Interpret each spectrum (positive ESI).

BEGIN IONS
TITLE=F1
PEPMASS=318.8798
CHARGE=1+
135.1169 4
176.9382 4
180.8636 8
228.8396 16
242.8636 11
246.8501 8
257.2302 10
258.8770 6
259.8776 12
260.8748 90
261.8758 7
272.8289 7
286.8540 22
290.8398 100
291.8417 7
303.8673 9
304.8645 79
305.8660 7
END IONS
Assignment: Reads as inorganic or metal-containing ion. Eluted at 47.2 min.

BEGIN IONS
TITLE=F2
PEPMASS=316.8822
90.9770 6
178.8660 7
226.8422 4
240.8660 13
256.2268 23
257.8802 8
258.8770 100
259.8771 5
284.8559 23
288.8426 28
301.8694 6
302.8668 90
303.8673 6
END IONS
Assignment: Reads as inorganic or metal-containing ion. Eluted at 47.4 min.

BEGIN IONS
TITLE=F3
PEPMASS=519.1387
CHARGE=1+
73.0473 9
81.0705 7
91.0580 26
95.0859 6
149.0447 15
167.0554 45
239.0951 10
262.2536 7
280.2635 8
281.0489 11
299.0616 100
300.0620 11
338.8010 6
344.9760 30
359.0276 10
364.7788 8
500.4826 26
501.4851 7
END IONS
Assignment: Small ions: 149.0447 C5H9O5+, 95.0859 C7H11+, 81.0705 C6H9+. No formula scored well. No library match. Eluted at 47.4 min.

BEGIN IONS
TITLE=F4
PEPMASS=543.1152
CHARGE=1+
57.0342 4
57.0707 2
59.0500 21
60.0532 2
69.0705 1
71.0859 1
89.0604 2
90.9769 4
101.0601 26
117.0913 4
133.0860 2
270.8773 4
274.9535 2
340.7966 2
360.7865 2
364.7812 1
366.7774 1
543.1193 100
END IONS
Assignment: Small ions: 133.0860 C6H13O3+, 117.0913 C6H13O2+, 101.0601 C5H9O2+, 89.0604 C4H9O2+, 71.0859 C5H11+, 69.0705 C5H9+. No formula scored well. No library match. Eluted at 47.4 min.

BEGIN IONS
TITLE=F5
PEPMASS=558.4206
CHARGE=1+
59.0499 100 C3H7O+
90.9769 4
117.0912 39 C6H13O2+
362.7810 9
364.7804 4
END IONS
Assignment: [M+NH4]+ of C27H56O10; best candidate, uncertain: PPG (9), CC(O)COC(C)COC(C)COC(C)COC(C)COC(C)COC(C)COC(C)COC(C)CO. Eluted at 47.5 min.
Possible structures for C27H56O10 [M+NH4]+ (probability): 0.58 PPG (9), CC(O)COC(C)COC(C)COC(C)COC(C)COC(C)COC(C)COC(C)COC(C)CO | 0.42 not listed

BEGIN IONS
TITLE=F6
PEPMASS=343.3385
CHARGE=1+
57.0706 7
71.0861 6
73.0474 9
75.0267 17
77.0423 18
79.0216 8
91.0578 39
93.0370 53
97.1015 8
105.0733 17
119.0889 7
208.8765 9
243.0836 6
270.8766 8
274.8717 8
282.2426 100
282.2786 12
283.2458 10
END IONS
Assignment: Small ions: 97.1015 C7H13+, 71.0861 C5H11+. No formula scored well. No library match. Eluted at 47.3 min.

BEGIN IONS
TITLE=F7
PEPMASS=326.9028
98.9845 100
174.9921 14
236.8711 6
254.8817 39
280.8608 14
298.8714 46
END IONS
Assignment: Reads as inorganic or metal-containing ion. Eluted at 47.3 min.

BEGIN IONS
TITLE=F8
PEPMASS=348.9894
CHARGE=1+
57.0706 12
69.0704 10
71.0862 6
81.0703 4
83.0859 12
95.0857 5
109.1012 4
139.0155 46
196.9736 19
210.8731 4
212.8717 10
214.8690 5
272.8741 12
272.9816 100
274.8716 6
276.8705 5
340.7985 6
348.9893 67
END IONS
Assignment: Composition C9H18Cl3NaO4P+; not identified further. Eluted at 47.2 min.

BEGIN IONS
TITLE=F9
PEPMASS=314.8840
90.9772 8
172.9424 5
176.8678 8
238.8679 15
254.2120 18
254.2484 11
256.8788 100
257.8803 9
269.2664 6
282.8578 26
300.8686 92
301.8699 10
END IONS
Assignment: Reads as inorganic or metal-containing ion. Eluted at 47.4 min.

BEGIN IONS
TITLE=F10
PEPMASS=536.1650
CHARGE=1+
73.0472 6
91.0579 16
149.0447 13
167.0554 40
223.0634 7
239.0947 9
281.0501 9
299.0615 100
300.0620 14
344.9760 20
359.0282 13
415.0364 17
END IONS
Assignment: Reads as siloxane background ion. Eluted at 47.5 min.

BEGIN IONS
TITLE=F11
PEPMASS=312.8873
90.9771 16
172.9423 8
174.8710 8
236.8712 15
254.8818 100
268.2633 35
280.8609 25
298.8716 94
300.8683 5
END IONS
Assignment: Reads as inorganic or metal-containing ion. Eluted at 47.4 min.

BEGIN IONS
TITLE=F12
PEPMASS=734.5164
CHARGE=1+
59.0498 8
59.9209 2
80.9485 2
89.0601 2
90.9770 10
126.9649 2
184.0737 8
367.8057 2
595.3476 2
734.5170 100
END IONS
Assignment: Small ions: 89.0601 C4H9O2+, 59.0498 C3H7O+. Possible markers: 89.0601 (polyethylene glycol unit). No formula scored well. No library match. Eluted at 47.5 min.

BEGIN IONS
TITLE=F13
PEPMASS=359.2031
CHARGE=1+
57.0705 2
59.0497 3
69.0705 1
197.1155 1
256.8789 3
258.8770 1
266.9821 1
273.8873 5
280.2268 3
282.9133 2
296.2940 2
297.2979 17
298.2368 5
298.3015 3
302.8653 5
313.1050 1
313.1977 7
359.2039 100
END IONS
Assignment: Neutral losses: CH2O2 to 313.1977. Small ions: 69.0705 C5H9+, 59.0497 C3H7O+, 57.0705 C4H9+. No formula scored well. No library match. Eluted at 47.4 min.

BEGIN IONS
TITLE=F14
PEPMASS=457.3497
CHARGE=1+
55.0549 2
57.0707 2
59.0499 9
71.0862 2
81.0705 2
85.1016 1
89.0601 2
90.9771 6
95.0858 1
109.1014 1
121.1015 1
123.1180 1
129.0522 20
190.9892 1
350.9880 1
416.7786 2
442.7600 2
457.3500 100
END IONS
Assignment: Small ions: 121.1015 C9H13+, 109.1014 C8H13+, 95.0858 C7H11+, 89.0601 C4H9O2+, 85.1016 C6H13+, 81.0705 C6H9+, 71.0862 C5H11+, 55.0549 C4H7+. No formula scored well. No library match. Eluted at 47.4 min.

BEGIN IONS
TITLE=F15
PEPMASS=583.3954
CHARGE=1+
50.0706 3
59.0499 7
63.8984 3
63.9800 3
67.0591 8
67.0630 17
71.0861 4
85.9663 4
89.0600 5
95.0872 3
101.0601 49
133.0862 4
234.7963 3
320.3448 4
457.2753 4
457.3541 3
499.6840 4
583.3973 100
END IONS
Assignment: Small ions: 133.0862 C6H13O3+, 101.0601 C5H9O2+, 89.0600 C4H9O2+, 71.0861 C5H11+. No formula scored well. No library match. Eluted at 47.5 min.

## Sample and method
Sample origin: Bathymodiolus gladius
MS platform: Q Exactive
Preparation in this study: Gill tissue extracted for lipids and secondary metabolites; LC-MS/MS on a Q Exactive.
This injection: material: gill tissue
Project: Bathymodiolus comp
Accession: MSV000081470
